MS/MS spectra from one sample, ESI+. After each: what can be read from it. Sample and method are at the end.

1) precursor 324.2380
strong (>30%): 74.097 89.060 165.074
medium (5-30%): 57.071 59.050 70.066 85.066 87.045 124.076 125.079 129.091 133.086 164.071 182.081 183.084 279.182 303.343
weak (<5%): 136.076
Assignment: Small ions: 133.086 C6H13O3+, 124.076 C7H10NO+, 89.060 C4H9O2+, 87.045 C4H7O2+, 74.097 C4H12N+. Possible markers: 133.086 (polyethylene glycol unit), 89.060 (polyethylene glycol unit). Eluted at 5.1 min.

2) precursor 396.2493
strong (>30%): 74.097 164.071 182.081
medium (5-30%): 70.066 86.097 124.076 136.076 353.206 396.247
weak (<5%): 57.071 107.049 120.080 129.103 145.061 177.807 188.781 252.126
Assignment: Tentative formulas, best first: C20H34N3O5+, score 0.88. The first would be C20H33N3O5 as [M+H]+. Under C20H34N3O5+: fragments: 182.081 C9H12NO3+, 164.071 C9H10NO2+, 145.061 C5H9N2O3+, 136.076 C8H10NO+, 129.103 C6H13N2O+, 124.076 C7H10NO+, 120.080 C8H10N+, 107.049 C7H7O+, 86.097 C5H12N+, 74.097 C4H12N+, 70.066 C4H8N+, 57.071 C4H9+. Eluted at 5.1 min.

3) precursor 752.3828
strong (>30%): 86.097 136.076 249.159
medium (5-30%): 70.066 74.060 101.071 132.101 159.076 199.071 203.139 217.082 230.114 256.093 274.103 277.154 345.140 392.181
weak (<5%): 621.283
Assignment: Small ions: 136.076 C8H10NO+, 101.071 C4H9N2O+, 86.097 C5H12N+, 74.060 C3H8NO+, 70.066 C4H8N+. Possible markers: 136.076 (tyrosine immonium), 86.097 (leucine or isoleucine immonium). Eluted at 4.9 min.

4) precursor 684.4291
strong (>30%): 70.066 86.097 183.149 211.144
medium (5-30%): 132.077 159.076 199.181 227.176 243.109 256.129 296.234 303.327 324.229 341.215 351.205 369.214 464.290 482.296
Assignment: Ion formula probably C32H58N7O9+. Eluted at 5.3 min.
Fragment ions: 70.066 C4H8N+; 86.097 C5H12N+; 132.077 C4H10N3O2+; 159.076 C6H11N2O3+; 183.149 C10H19N2O+; 199.181 C11H23N2O+; 211.144 C11H19N2O2+; 227.176 C12H23N2O2+; 243.109 C9H15N4O4+; 256.129 C11H18N3O4+; 296.234 C16H30N3O2+; 324.229 C17H30N3O3+; 341.215 C11H29N6O6+

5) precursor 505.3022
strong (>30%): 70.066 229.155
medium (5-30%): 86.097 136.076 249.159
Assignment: Tentatively CCC(C)C(NC(=O)C1CCCN1C(=O)C(NC(=O)C(N)Cc1ccc(O)cc1)C(C)CC)C(=O)O or a related isomer (C26H40N4O6, [M+H]+). Eluted at 5.0 min.
Fragment ions: 70.066 C4H8N+; 86.097 C5H12N+; 136.076 C8H10NO+; 229.155 C11H21N2O3+

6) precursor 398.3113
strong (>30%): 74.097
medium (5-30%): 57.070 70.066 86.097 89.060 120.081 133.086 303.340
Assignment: Small ions: 133.086 C6H13O3+, 120.081 C8H10N+, 89.060 C4H9O2+, 86.097 C5H12N+, 74.097 C4H12N+, 70.066 C4H8N+, 57.070 C4H9+. Eluted at 5.2 min.

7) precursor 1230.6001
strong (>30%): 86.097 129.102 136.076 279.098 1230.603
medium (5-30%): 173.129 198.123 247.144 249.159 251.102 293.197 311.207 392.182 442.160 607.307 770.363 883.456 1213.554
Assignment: Small ions: 173.129 C8H17N2O2+, 136.076 C8H10NO+, 129.102 C6H13N2O+, 86.097 C5H12N+. Possible markers: 136.076 (tyrosine immonium), 86.097 (leucine or isoleucine immonium). Eluted at 5.0 min.

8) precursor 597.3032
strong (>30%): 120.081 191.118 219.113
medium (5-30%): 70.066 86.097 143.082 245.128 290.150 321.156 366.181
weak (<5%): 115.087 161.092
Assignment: C30H41N6O7+; most likely C30H40N6O7 as [M+H]+. No structure assigned. Eluted at 5.1 min.
Fragment ions: 70.066 C4H8N+; 86.097 C5H12N+; 120.081 C8H10N+; 143.082 C6H11N2O2+; 161.092 C6H13N2O3+; 191.118 C11H15N2O+; 219.113 C12H15N2O2+; 290.150 C15H20N3O3+; 321.156 C15H21N4O4+; 366.181 C21H24N3O3+
Ranked candidates for C30H40N6O7 [M+H]+: CC(N)C(=O)NC(C)C(=O)NC(Cc1ccccc1)C(=O)NC(C)C(=O)NC(C)C(=O)NC(Cc1ccccc1)C(=O)O: 0.22; none of these: 0.78

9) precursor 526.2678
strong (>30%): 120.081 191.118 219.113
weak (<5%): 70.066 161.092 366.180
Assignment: Small ions: 120.081 C8H10N+. Possible markers: 120.081 (phenylalanine immonium). Tentative formulas, best first: C30H37N3NaO4+, score 0.11. Eluted at 5.2 min.

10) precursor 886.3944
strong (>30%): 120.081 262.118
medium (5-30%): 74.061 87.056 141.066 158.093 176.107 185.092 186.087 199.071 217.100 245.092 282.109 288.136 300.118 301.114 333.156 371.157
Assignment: Small ions: 158.093 C6H12N3O2+, 141.066 C6H9N2O2+, 120.081 C8H10N+, 87.056 C3H7N2O+, 74.061 C3H8NO+. Possible markers: 120.081 (phenylalanine immonium). Eluted at 4.9 min.

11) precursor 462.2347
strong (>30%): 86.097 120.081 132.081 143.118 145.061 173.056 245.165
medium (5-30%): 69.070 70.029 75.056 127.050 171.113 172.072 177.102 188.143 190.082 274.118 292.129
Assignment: Ion formula probably C22H32N5O6+. Eluted at 5.2 min.
Fragment ions: 69.070 C5H9+; 70.029 C3H4NO+; 75.056 C2H7N2O+; 86.097 C5H12N+; 120.081 C8H10N+; 127.050 C5H7N2O2+; 132.081 C9H10N+; 143.118 C7H15N2O+; 145.061 C5H9N2O3+; 171.113 C8H15N2O2+; 172.072 C6H10N3O3+; 173.056 C6H9N2O4+; 177.102 C10H13N2O+; 188.143 C13H18N+; 190.082 C6H12N3O4+; 245.165 C15H21N2O+; 274.118 C14H16N3O3+; 292.129 C14H18N3O4+

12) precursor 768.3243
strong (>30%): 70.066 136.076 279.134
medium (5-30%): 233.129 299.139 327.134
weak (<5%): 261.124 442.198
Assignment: Small ions: 136.076 C8H10NO+, 70.066 C4H8N+. Possible markers: 136.076 (tyrosine immonium), 70.066 (proline immonium). Eluted at 5.1 min.

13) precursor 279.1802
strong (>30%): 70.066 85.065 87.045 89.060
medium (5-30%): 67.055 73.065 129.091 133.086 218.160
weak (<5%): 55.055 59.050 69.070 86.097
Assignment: Small ions: 133.086 C6H13O3+, 129.091 C7H13O2+, 89.060 C4H9O2+, 87.045 C4H7O2+, 85.065 C5H9O+, 73.065 C4H9O+, 70.066 C4H8N+, 67.055 C5H7+. Possible markers: 133.086 (polyethylene glycol unit), 89.060 (polyethylene glycol unit), 70.066 (proline immonium). Eluted at 5.1 min.

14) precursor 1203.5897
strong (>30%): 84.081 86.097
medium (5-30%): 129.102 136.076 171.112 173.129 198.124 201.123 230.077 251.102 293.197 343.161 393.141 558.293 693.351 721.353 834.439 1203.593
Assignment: Small ions: 173.129 C8H17N2O2+, 136.076 C8H10NO+, 129.102 C6H13N2O+, 86.097 C5H12N+, 84.081 C5H10N+. Possible markers: 136.076 (tyrosine immonium), 84.081 (lysine or pipecolate immonium). Eluted at 4.9 min.

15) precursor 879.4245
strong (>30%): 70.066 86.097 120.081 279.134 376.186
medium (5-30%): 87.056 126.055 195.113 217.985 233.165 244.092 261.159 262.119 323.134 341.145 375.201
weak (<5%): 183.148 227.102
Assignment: Small ions: 126.055 C6H8NO2+, 120.081 C8H10N+, 87.056 C3H7N2O+, 86.097 C5H12N+, 70.066 C4H8N+. Possible markers: 120.081 (phenylalanine immonium), 86.097 (leucine or isoleucine immonium), 70.066 (proline immonium). Eluted at 5.1 min.

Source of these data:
Organism or sample type: Mastigocladus laminosus SAG 4.840
Instrument: Q Exactive HF
This injection: setting: shaking flask culture; extract: solid phase extraction; material: culture supernatant
Title: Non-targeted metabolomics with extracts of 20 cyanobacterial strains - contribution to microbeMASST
